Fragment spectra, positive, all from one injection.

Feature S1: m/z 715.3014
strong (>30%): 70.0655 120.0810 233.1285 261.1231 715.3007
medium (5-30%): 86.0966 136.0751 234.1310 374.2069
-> Fragments with one fitting formula: 120.0810 C8H10N+, 86.0966 C5H12N+, 70.0655 C4H8N+. tR 7.7 min.

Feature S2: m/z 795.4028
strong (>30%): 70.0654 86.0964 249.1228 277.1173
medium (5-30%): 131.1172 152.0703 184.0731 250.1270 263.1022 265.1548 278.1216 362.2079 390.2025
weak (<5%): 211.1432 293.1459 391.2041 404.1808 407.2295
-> Fragments with one fitting formula: 152.0703 C8H10NO2+, 86.0964 C5H12N+, 70.0654 C4H8N+. tR 8.6 min.

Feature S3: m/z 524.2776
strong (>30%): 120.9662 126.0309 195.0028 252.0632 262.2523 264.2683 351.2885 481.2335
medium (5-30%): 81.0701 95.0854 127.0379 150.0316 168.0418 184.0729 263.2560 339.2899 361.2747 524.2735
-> Fragments with one fitting formula: 95.0854 C7H11+, 81.0701 C6H9+. tR 12.6 min.

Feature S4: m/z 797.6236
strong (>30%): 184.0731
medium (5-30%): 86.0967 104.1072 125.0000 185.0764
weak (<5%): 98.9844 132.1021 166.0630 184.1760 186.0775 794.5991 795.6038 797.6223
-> Fragments with one fitting formula: 104.1072 C5H14NO+, 86.0967 C5H12N+. tR 22.4 min.

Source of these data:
Organism or sample type: Orbicella faveolata
MS platform: impact II
Preparation in this study: Coral tissue extracted with methanol, dried and resuspended; LC-MS/MS on Bruker impact II QTOF.
Sample: setting: Looe; time: Winter; material: coral tissue extract; health: healthy (SCTLD absent)
Study: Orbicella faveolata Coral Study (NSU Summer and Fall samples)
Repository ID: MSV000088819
